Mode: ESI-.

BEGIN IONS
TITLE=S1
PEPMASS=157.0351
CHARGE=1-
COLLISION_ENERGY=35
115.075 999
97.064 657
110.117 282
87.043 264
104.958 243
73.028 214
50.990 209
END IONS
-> Tentative composition C4H5N4O3-. A better scan would help confirm this. Some main peaks are unassigned, so the spectrum may be mixed. tR 6.9 min.

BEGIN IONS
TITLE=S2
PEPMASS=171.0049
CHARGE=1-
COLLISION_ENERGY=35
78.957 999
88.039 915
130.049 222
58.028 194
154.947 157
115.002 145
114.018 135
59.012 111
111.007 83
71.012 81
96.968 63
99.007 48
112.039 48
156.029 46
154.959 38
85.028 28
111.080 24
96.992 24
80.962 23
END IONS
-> Ion formula C3H8O6P-; adduct and structure open. A better scan would help confirm this. Some main peaks are unassigned, so the spectrum may be mixed. tR 8.5 min.

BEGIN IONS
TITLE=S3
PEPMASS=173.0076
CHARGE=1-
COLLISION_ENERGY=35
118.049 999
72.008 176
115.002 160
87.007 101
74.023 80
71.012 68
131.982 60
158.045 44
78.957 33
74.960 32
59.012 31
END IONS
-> Neutral losses: C3H2O3 to 87.007. Ion formula C6H5O6-; adduct and structure open. A better scan would help confirm this. Some main peaks are unassigned, so the spectrum may be mixed. tR 6.8 min.

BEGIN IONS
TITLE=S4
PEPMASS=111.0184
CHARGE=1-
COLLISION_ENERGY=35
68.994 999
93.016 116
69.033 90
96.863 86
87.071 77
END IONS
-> Reads as inorganic or metal-containing ion. A better scan would help confirm this. tR 3.8 min.

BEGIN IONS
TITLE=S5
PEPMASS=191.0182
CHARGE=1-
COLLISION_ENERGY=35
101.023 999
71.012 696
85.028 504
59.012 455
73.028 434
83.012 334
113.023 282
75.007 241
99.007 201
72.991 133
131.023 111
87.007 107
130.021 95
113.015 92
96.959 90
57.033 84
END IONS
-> Ion formula C6H7O7-; adduct and structure open. A better scan would help confirm this. Some main peaks are unassigned, so the spectrum may be mixed. tR 5.0 min.

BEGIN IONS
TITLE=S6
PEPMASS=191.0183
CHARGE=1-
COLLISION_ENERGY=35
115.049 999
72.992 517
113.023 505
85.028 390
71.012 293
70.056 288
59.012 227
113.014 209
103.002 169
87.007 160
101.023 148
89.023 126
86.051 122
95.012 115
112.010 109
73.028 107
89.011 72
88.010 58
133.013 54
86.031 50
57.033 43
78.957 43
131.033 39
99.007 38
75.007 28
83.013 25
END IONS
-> Tentative composition C6H7O7-. Some main peaks are unassigned, so the spectrum may be mixed. tR 8.7 min.

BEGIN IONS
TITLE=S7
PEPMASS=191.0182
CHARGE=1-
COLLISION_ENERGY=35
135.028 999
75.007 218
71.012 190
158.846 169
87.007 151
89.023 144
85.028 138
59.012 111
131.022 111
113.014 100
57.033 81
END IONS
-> Tentative composition C6H7O7-. A better scan would help confirm this. Some main peaks are unassigned, so the spectrum may be mixed. tR 6.4 min.

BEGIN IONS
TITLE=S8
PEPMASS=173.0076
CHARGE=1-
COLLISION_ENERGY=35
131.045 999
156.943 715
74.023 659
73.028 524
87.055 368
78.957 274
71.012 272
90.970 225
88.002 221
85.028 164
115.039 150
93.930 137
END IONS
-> Ion formula C6H5O6-; adduct and structure open. A better scan would help confirm this. Some main peaks are unassigned, so the spectrum may be mixed. The spectrum may be mixed. tR 6.1 min.

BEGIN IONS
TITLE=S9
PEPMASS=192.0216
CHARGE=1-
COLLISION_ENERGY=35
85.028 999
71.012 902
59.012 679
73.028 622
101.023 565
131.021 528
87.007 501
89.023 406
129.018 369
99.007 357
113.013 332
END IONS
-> Tentative composition C6H7O7-. The selected precursor is its M+1 isotope peak. tR 6.0 min.

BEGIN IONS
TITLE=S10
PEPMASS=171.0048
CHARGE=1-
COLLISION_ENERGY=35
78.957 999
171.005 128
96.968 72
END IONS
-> Ion C3H8O6P-, likely [M-H]- of C3H9O6P; structure open. Some main peaks are unassigned, so the spectrum may be mixed. tR 8.1 min.

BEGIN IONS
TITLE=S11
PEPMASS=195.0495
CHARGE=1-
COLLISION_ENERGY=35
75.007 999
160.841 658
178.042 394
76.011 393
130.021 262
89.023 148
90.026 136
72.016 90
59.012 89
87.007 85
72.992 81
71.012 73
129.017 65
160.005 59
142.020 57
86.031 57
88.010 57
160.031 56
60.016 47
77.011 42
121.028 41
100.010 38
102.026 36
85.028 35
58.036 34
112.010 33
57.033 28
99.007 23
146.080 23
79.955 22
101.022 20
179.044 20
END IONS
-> Ion formula C6H11O7-; adduct and structure open. A better scan would help confirm this. Some main peaks are unassigned, so the spectrum may be mixed. tR 6.8 min.

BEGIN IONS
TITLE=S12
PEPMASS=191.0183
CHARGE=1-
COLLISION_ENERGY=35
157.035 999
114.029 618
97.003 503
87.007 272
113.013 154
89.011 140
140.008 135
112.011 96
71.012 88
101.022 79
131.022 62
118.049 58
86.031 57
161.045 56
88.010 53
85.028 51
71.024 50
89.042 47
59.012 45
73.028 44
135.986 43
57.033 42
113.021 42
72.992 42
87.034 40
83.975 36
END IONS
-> Ion formula C6H7O7-; adduct and structure open. A better scan would help confirm this. Some main peaks are unassigned, so the spectrum may be mixed. tR 6.9 min.

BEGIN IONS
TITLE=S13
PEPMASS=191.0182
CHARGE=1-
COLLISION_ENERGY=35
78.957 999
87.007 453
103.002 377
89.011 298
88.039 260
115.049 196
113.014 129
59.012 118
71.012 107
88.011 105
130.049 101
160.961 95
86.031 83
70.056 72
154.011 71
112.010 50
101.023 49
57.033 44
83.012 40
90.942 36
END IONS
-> Ion formula C6H7O7-; adduct and structure open. A better scan would help confirm this. Some main peaks are unassigned, so the spectrum may be mixed. tR 8.2 min.

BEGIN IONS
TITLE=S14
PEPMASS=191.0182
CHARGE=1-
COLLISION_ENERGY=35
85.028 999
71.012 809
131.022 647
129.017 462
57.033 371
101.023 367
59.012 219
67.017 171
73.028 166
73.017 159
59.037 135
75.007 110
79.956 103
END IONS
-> Tentative composition C6H7O7-. A better scan would help confirm this. Some main peaks are unassigned, so the spectrum may be mixed. tR 5.5 min.

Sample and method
Sample origin: Mus musculus
Mass spectrometer: Thermo Q Exactive Orbitrap
Study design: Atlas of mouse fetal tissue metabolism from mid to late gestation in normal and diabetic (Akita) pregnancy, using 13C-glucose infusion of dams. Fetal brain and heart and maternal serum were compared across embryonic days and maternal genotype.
Time: embryonic day 15
Health: normal pregnancy (euglycemic)
Material: fetal brain
Genotype: wild type dam
Treatment: 13C-glucose infusion of dam for 3 hours
Dataset: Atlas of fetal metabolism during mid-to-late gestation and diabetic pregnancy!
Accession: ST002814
